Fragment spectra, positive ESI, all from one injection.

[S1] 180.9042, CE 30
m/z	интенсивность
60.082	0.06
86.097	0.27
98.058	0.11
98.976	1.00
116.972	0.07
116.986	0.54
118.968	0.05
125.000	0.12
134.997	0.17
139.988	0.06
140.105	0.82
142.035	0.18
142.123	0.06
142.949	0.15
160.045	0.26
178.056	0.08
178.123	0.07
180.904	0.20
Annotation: No annotation. The spectrum may be mixed. RT 1.3 min.

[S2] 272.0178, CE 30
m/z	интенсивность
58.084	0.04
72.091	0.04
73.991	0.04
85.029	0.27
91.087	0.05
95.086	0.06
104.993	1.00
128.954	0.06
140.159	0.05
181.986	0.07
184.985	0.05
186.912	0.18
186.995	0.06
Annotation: Small ions: 85.029 C4H5O2+. The spectrum may be mixed. RT 1.3 min.

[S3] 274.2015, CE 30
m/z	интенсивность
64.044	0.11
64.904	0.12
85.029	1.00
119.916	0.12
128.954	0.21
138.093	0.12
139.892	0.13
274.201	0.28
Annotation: Tentative composition C14H28NO4+. RT 1.3 min.
Assigned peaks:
- 85.029 C4H5O2+
- 274.201 C14H28NO4+ precursor

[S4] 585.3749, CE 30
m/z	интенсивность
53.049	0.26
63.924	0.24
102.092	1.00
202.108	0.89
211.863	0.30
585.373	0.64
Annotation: Small ions: 102.092 C5H12NO+. Candidate ion formulas, none certain: C30H53N2O9+ (56% of fragment height). RT 1.4 min.

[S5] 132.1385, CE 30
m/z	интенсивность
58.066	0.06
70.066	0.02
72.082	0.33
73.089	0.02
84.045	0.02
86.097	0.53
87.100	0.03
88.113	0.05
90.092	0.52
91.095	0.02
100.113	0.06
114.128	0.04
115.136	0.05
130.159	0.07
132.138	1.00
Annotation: C7H18NO+; most likely C7H17NO as [M+H]+. No structure assigned. Likely class: Organonitrogen compounds. RT 1.4 min.
Structure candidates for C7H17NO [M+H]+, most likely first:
- N-methyl-N-propylpropan-1-amine oxide, CCC[N+](C)([O-])CCC (in silico): 13%
- something else: 87%
Assigned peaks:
- 58.066 C3H8N+
- 72.082 C4H10N+
- 86.097 C5H12N+
- 88.113 C5H14N+
- 90.092 C4H12NO+
- 100.113 C6H14N+
- 114.128 C7H16N+
- 132.138 C7H18NO+ precursor

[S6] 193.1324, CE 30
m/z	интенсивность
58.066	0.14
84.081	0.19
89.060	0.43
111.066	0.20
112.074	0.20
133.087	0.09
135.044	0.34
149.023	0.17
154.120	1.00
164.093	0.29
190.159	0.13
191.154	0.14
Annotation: Small ions: 133.087 C6H13O3+, 84.081 C5H10N+. RT 1.4 min.

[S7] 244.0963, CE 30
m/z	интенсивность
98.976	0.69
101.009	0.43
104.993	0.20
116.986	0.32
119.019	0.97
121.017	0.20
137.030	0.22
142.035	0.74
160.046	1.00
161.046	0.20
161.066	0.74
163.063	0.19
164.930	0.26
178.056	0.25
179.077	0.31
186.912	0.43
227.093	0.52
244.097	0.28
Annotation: No annotation. The spectrum may be mixed. RT 1.4 min.

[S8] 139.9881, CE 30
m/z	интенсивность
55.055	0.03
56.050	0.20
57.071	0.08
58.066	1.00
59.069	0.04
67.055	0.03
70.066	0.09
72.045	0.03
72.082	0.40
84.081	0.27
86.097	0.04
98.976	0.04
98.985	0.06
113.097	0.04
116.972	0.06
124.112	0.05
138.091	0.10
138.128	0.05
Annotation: No annotation. The spectrum may be mixed. RT 1.4 min.

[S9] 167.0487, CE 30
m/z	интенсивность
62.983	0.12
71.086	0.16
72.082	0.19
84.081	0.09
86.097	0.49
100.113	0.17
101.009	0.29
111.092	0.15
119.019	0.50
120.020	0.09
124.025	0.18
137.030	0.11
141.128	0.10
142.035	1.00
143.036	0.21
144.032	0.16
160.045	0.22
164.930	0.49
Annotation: Small ions: 72.082 C4H10N+, 71.086 C5H11+. RT 1.6 min.

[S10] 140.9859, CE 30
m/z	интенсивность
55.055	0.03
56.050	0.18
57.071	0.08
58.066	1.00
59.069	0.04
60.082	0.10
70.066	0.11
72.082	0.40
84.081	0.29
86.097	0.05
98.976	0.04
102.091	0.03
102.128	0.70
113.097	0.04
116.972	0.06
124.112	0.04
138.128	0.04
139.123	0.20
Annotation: No confident match or formula. The spectrum may be mixed. RT 1.6 min.

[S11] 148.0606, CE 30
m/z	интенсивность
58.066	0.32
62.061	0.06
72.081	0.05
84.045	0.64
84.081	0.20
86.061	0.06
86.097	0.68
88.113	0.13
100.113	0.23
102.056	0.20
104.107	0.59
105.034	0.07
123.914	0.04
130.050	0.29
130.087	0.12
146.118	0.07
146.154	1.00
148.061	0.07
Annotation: Composition C5H10NO4+; not identified further. Much of the strong signal is not assigned to this ion. RT 1.6 min.

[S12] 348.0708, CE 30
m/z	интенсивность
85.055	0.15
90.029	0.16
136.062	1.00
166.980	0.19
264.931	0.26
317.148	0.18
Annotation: Tentative composition C10H15N5O7P+. RT 1.6 min.
Structure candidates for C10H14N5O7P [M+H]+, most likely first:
- 2'-Adenylic acid, Nc1ncnc2c1ncn2C1OC(CO)C(O)C1OP(=O)(O)O: 30%
- something else: 70%

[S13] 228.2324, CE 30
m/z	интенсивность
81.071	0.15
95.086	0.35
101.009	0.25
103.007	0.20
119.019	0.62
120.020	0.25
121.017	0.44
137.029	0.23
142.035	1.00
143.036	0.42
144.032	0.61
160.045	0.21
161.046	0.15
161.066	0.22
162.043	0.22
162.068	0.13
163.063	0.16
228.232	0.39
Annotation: Tentative composition C14H30NO+. The call may need more than this one scan. Much of the strong signal is not assigned to this ion. The spectrum may be mixed. RT 1.7 min.

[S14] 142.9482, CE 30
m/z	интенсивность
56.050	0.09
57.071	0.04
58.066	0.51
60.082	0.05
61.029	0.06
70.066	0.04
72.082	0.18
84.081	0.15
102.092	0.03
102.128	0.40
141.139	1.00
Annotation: Not annotated. RT 1.7 min.

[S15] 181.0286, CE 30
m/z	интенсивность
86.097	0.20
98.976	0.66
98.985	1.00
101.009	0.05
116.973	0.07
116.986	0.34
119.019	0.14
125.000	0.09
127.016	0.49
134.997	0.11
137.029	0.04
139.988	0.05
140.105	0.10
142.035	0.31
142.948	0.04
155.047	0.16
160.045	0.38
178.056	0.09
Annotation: Probably not a sample metabolite as such: calcium adduct ion, CaC6H9N2O2+. RT 1.7 min.

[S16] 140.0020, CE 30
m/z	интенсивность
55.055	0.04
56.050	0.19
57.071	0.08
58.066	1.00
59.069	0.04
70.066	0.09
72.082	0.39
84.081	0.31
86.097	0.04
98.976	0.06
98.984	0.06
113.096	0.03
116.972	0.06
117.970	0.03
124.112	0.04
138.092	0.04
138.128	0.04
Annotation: Unassigned. The spectrum may be mixed. RT 1.7 min.

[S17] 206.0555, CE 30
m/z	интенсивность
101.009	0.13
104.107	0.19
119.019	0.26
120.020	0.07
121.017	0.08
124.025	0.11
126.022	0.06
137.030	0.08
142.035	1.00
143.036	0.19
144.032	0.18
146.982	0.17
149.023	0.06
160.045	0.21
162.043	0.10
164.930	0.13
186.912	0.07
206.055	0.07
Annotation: Tentative composition C5H14NNaO4P+. Another ion of the same compound would help confirm this. Much of the strong signal is not assigned to this ion. The spectrum may be mixed. RT 1.7 min.

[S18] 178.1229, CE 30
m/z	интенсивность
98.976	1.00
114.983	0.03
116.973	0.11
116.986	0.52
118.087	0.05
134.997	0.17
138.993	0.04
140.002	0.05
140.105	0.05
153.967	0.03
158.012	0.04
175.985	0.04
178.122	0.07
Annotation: Tentative composition C11H16NO+. The call may need more than this one scan. Much of the strong signal is not assigned to this ion. RT 1.8 min.

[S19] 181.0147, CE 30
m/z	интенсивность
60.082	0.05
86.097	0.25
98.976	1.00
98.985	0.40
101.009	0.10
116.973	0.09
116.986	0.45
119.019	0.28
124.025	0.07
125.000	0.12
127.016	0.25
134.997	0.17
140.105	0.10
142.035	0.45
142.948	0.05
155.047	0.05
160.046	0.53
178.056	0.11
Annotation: No confident match or formula. The spectrum may be mixed. RT 1.8 min.

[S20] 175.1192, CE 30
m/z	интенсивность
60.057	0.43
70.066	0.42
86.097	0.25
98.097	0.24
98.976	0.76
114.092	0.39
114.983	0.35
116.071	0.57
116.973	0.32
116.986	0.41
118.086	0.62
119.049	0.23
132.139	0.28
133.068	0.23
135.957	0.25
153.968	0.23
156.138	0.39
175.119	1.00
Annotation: C6H15N4O2+; most likely C6H14N4O2 as [M+H]+. No structure assigned. RT 1.9 min.

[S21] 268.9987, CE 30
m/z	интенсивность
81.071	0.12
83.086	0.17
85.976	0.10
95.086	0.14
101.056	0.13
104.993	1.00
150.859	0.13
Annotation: Probably not a sample metabolite as such: salt cluster ion, C6H9O6Na4+. The spectrum may be mixed. RT 1.9 min.

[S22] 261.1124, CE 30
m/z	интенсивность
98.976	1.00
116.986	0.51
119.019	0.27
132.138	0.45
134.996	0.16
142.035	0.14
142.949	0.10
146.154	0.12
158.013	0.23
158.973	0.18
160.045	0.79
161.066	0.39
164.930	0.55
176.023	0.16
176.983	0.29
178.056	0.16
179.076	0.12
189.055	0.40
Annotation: Small ions: 132.138 C7H18NO+. RT 2.0 min.

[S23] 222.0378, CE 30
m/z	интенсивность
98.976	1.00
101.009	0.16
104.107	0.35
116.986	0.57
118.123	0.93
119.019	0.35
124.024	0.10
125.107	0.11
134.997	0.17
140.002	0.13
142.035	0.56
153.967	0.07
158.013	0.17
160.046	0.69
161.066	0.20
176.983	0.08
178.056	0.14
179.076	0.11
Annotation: Unassigned. The spectrum may be mixed. RT 2.0 min.

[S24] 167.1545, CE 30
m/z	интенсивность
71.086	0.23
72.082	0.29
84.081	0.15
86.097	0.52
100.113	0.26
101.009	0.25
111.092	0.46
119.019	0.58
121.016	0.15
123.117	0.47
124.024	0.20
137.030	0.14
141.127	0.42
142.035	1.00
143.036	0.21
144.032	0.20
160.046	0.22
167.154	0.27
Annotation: Composition C10H19N2+; not identified further. This scan alone may not settle the call. Much of the strong signal is not assigned to this ion. The spectrum may be mixed. RT 2.1 min.

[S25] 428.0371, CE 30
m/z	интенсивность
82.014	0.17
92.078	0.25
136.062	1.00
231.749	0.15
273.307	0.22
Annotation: Tentatively Adenosine 3',5'-diphosphate, Nc1ncnc2c1ncn2C1OC(COP(=O)(O)O)C(OP(=O)(O)O)C1O or a related isomer (C10H15N5O10P2, [M+H]+). RT 2.1 min.
Structure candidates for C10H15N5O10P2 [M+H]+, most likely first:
- Adenosine 5'-diphosphate, Nc1ncnc2c1ncn2C1OC(COP(=O)(O)OP(=O)(O)O)C(O)C1O: 30%
- Adenosine 3',5'-diphosphate, Nc1ncnc2c1ncn2C1OC(COP(=O)(O)O)C(OP(=O)(O)O)C1O: 6%
- adenosine-2'-5'-diphosphate, Nc1ncnc2c1ncn2C1OC(COP(=O)(O)O)C(O)C1OP(=O)(O)O: 6%
- something else: 58%

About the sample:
Source: Homo sapiens
Mass spectrometer: Thermo Q Exactive Orbitrap
Genotype: IFITM3 overexpression
Strain: THP1
Material: cultured cells
This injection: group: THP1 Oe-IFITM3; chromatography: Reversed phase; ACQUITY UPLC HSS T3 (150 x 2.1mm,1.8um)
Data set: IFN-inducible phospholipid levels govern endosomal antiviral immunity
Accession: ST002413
